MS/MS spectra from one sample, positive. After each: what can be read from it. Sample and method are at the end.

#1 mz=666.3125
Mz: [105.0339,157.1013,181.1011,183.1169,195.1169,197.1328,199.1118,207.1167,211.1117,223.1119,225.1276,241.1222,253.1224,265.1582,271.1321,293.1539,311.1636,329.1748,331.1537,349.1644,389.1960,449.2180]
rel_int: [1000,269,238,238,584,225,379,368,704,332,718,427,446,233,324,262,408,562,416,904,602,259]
assignment: ["C7H5O+","C12H13+","C14H13+","C14H15+","C15H15+","C15H17+","C14H15O+","C16H15+","C15H15O+","C16H15O+","C16H17O+","C16H17O2+","C17H17O2+","C19H21O+",null,"C20H21O2+","C20H23O3+","C20H25O4+","C19H23O5+","C19H25O6+","C22H29O6+","C24H33O8+"]
Assignment: Ion C33H48NO13+, likely [M+NH4]+ of C33H44O13; structure open. CE 27.5.
Chance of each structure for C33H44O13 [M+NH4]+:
  Tasumatrol E, CC(=O)OCC1(O)C(OC(C)=O)CC(OC(C)=O)C2(C)C(OC(=O)c3ccccc3)C(O)C3=C(C)C(O)CC3(C(C)(C)O)C(O)C12 (14%)
  other (86%)

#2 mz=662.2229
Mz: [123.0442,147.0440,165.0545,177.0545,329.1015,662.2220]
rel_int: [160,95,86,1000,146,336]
assignment: ["C7H7O2+","C9H7O2+","C9H9O3+","C10H9O3+","C18H17O6+","C35H36NO12+ precursor"]
Assignment: Ion formula probably C35H36NO12+. CE 27.5.

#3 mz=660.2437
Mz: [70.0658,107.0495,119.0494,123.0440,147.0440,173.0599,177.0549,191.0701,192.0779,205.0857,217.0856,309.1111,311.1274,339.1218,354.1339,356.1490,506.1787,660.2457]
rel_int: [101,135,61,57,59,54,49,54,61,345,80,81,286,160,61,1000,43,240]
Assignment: Small ions: 123.0440 C7H7O2+, 107.0495 C7H7O+. No confident formula. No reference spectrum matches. CE 27.5.

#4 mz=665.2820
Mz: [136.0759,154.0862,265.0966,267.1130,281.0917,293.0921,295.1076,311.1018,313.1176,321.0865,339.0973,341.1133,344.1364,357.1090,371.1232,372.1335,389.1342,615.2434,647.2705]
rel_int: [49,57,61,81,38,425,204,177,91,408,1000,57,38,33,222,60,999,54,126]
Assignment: Precursor loses H2O to 647.2705. Small ions: 154.0862 C8H12NO2+. No confident formula. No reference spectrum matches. CE 27.5.

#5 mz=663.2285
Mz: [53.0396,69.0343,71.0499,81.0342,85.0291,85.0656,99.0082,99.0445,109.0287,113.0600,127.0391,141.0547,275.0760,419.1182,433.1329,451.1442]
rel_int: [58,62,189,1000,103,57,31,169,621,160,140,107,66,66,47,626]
assignment: ["C4H5+","C4H5O+","C4H7O+","C5H5O+","C4H5O2+","C5H9O+",null,"C5H7O2+","C6H5O2+","C6H9O2+","C6H7O3+","C7H9O3+","C11H15O8+","C17H23O12+",null,"C18H27O13+"]
Assignment: Ion C32H39O15+, likely [M+H]+ of C32H38O15; structure open. CE 27.5.

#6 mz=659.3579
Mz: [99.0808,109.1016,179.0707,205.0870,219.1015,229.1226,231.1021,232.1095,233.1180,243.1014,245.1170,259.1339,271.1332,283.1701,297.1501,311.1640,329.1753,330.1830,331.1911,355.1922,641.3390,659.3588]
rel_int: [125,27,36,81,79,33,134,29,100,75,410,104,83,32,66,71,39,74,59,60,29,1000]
assignment: ["C6H11O+","C8H13+","C10H11O3+","C12H13O3+","C13H15O3+","C15H17O2+","C14H15O3+",null,"C14H17O3+","C15H15O3+","C15H17O3+","C16H19O3+","C17H19O3+","C19H23O2+",null,"C20H23O3+","C20H25O4+","C20H26O4+•","C20H27O4+",null,null,"C40H51O8+ precursor"]
Assignment: Ion formula probably C40H51O8+. CE 27.5.

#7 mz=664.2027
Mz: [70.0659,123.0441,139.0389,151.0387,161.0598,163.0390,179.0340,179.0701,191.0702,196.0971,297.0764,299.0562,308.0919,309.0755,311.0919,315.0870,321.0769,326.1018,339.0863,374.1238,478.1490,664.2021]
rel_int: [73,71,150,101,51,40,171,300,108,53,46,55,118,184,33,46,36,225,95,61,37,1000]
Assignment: Formula candidates: C34H34NO13+, score 0.53. Under C34H34NO13+: peaks explained: 478.1490 C26H24NO8+, 374.1238 C19H20NO7+, 339.0863 C19H15O6+, 326.1018 C18H16NO5+, 321.0769 C19H13O5+, 315.0870 C17H15O6+, 311.0919 C18H15O5+, 309.0755 C18H13O5+, 308.0919 C18H14NO4+, 299.0562 C16H11O6+, 297.0764 C17H13O5+, 196.0971 C10H14NO3+, 191.0702 C11H11O3+, 179.0701 C10H11O3+, 179.0340 C9H7O4+, 163.0390 C9H7O3+, 161.0598 C10H9O2+, 151.0387 C8H7O3+, 139.0389 C7H7O3+, 123.0441 C7H7O2+, 70.0659 C4H8N+. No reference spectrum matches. CE 27.5.

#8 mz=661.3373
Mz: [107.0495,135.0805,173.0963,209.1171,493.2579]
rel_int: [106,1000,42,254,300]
assignment: ["C7H7O+","C9H11O+","C12H13O+","C12H17O3+","C30H37O6+"]
Assignment: Tentatively CC(C)(c1ccc(OCC(O)CO)cc1)c1ccc(OCC(O)COc2ccc(C(C)(C)c3ccc(OCC(O)CO)cc3)cc2)cc1 (C39H48O9, [M+H]+). Likely class: Benzene and substituted derivatives. CE 27.5.
Chance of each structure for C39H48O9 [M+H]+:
  CC(C)(c1ccc(OCC(O)CO)cc1)c1ccc(OCC(O)COc2ccc(C(C)(C)c3ccc(OCC(O)CO)cc3)cc2)cc1 (66%)
  COC(O)COc1ccc(C(C)(C)c2ccc(OCC(O)COc3ccc(C(C)(C)c4ccc(OCC(O)OC)cc4)cc3)cc2)cc1 (11%)
  other (23%)

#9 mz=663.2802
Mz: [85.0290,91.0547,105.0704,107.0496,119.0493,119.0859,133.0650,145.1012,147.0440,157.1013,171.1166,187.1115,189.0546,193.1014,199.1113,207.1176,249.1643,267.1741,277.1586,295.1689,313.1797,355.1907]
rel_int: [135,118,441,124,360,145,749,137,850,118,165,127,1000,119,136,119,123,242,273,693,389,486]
assignment: ["C4H5O2+","C7H7+","C8H9+","C7H7O+","C8H7O+","C9H11+","C9H9O+","C11H13+","C9H7O2+","C12H13+","C13H15+","C13H15O+","C11H9O3+","C15H13+","C14H15O+","C16H15+","C19H21+","C19H23O+","C20H21O+","C20H23O2+","C20H25O3+","C22H27O4+"]
Assignment: Ion formula probably C37H43O11+. CE 27.5.

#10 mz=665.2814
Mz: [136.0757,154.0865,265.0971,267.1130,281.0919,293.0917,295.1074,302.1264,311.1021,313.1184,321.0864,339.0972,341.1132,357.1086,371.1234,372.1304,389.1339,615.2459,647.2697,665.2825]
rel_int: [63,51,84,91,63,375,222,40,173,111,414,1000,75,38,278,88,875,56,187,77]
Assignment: Small ions: 154.0865 C8H12NO2+, 136.0757 C8H10NO+. No confident formula. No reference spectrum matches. CE 27.5.

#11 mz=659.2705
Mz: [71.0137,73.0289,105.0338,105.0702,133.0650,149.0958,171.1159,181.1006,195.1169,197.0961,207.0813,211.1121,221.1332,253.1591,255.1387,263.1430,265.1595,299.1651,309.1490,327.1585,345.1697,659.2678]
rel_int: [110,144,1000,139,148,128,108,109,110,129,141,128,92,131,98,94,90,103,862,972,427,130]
assignment: ["C3H3O2+","C3H5O2+","C7H5O+","C8H9+","C9H9O+","C10H13O+",null,"C14H13+","C15H15+","C14H13O+","C15H11O+","C15H15O+","C17H17+","C18H21O+","C17H19O2+","C19H19O+","C19H21O+","C19H23O3+","C20H21O3+","C20H23O4+","C20H25O5+","C34H43O13+ precursor"]
Assignment: Ion C34H43O13+, likely [M+H]+ of C34H42O13; structure open. CE 27.5.
Chance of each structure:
  CC(=O)OC1C(=O)C2(C)C(O)CC3OCC3(OC(C)=O)C2C(OC(=O)c2ccccc2)C2(O)CC(OC(=O)C(C)O)C(C)=C1C2(C)C as [M+H]+ (20%)
  CC(=O)OC12COC1CC(OC1OCC(O)C(O)C1O)C1(C)C(=O)C(=O)C3=C(C)CCC3(C(C)(C)OC(=O)c3ccccc3)C(O)C21 as [M+H]+ (7%)
  7-Xylosyl-10-deacetylbaccatin III, CC(=O)OC12COC1CC(OC1OCC(O)C(O)C1O)C1(C)C(=O)C(O)C3=C(C)C(O)CC(O)(C(OC(=O)c4ccccc4)C21)C3(C)C as [M+H-H2O]+ (6%)
  other (67%)

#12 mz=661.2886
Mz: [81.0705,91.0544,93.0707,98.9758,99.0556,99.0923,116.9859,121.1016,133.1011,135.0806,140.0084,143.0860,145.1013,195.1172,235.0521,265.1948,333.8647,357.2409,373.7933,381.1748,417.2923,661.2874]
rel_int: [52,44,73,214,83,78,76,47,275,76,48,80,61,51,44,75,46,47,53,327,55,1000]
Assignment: Small ions: 145.1013 C11H13+, 143.0860 C11H11+, 135.0806 C9H11O+, 133.1011 C10H13+, 121.1016 C9H13+, 99.0556 C4H7N2O+, 91.0544 C7H7+. No confident formula. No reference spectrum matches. CE 27.5.

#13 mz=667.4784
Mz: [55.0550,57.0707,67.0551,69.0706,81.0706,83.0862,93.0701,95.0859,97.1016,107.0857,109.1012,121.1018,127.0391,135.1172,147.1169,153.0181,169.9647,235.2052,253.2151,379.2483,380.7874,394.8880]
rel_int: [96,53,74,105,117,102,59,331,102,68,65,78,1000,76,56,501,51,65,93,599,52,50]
assignment: ["C4H7+","C4H9+","C5H7+","C5H9+","C6H9+","C6H11+","C7H9+","C7H11+","C7H13+","C8H11+","C8H13+","C9H13+","C6H7O3+","C10H15+","C11H15+","C7H5O4+",null,"C16H27O+",null,"C22H35O5+",null,null]
Assignment: Ion formula probably C38H67O9+. CE 27.5.

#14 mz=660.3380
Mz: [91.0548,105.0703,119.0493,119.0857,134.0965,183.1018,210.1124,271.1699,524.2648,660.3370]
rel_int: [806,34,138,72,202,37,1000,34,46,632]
assignment: ["C7H7+",null,"C8H7O+","C9H11+","C9H12N+",null,"C11H16NO3+",null,"C30H38NO7+","C35H50NO11+ precursor"]
Assignment: Ion C35H50NO11+, likely [M+H]+ of C35H49NO11; structure open. CE 27.5.

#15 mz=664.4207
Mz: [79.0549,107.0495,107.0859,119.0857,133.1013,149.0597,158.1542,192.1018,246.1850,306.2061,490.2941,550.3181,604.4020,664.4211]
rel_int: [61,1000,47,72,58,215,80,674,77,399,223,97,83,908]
assignment: ["C6H7+","C7H7O+","C8H11+","C9H11+","C10H13+","C9H9O2+","C9H20NO+","C11H14NO2+","C16H24NO+","C18H28NO3+","C31H40NO4+","C33H44NO6+","C38H54NO5+ (C2H4O2 lost)","C40H58NO7+ precursor"]
Assignment: Ion formula probably C40H58NO7+. CE 27.5.

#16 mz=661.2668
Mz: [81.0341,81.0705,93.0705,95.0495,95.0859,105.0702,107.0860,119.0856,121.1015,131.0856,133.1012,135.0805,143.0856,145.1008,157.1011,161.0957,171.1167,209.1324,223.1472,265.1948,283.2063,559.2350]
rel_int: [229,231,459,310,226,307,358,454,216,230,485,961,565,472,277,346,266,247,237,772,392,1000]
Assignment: Small ions: 171.1167 C13H15+, 157.1011 C12H13+, 143.0856 C11H11+, 135.0805 C9H11O+, 133.1012 C10H13+, 131.0856 C10H11+, 121.1015 C9H13+, 119.0856 C9H11+, 107.0860 C8H11+, 105.0702 C8H9+, 95.0859 C7H11+, 95.0495 C6H7O+. No confident formula. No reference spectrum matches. CE 27.5.

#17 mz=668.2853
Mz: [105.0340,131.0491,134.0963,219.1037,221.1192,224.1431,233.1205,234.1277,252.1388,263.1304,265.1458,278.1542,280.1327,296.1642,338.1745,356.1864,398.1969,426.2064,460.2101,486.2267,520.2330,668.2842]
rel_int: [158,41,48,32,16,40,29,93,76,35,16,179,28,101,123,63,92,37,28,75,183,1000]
assignment: ["C7H5O+","C9H7O+","C9H12N+","C16H13N+•",null,"C16H18N+","C17H15N+•","C17H16N+","C17H18NO+","C18H17NO+•",null,"C19H20NO+","C18H18NO2+","C19H22NO2+","C21H24NO3+","C21H26NO4+","C23H28NO5+","C28H28NO3+","C25H32O8+•","C30H32NO5+","C30H34NO7+","C39H42NO9+ precursor"]
Assignment: Ion C39H42NO9+, likely [M+H]+ of C39H41NO9; structure open. CE 27.5.

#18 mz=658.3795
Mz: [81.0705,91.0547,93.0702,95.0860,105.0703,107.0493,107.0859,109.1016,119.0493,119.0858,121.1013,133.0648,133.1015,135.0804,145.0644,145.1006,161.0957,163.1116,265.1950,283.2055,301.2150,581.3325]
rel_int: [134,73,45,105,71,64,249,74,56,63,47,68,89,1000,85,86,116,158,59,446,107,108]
assignment: ["C6H9+","C7H7+","C7H9+","C7H11+","C8H9+","C7H7O+","C8H11+","C8H13+","C8H7O+","C9H11+","C9H13+","C9H9O+","C10H13+","C9H11O+","C10H9O+","C11H13+","C11H13O+","C11H15O+","C20H25+","C20H27O+",null,"C31H49O10+ (C2H7NO2 lost)"]
Assignment: Ion formula probably C33H56NO12+. CE 27.5.

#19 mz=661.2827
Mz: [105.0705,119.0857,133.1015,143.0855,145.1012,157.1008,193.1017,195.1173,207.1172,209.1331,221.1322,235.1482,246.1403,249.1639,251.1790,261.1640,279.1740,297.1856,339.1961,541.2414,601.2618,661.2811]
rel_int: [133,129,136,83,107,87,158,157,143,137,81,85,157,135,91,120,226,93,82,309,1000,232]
assignment: ["C8H9+","C9H11+","C10H13+","C11H11+","C11H13+","C12H13+","C15H13+","C15H15+","C16H15+","C16H17+","C17H17+","C18H19+","C19H18+•","C19H21+","C19H23+","C20H21+","C20H23O+","C20H25O2+","C22H27O3+","C28H38NaO9+","C30H42NaO11+ (C2H4O2 lost)","C32H46NaO13+ precursor"]
Assignment: Ion formula probably C32H46NaO13+. CE 27.5.

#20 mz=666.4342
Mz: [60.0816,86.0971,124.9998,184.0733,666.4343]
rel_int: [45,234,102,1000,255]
assignment: ["C3H10N+","C5H12N+","C2H6O4P+","C5H15NO4P+","C33H65NO10P+ precursor"]
Assignment: Tentatively the lipid PC 25:1;O2 (C33H64NO10P, [M+H]+). CE 27.5.

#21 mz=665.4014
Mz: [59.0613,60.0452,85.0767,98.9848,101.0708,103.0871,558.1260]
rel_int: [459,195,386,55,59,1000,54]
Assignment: Small ions: 103.0871 C4H11N2O+, 101.0708 C4H9N2O+. No confident formula. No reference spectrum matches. CE 27.5.

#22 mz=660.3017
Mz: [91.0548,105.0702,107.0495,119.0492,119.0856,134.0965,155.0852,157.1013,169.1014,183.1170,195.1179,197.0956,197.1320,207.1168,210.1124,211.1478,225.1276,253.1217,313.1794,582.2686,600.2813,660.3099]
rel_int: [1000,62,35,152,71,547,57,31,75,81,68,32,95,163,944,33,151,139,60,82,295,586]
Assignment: Precursor loses C2H4O2 to 600.2813. Small ions: 169.1014 C13H13+, 134.0965 C9H12N+, 119.0856 C9H11+, 105.0702 C8H9+, 91.0548 C7H7+. No confident formula. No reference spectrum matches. CE 27.5.

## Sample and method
Species named by the depositors: Taxus wallichiana var. chinensis
Acquired on: Q Exactive
Project: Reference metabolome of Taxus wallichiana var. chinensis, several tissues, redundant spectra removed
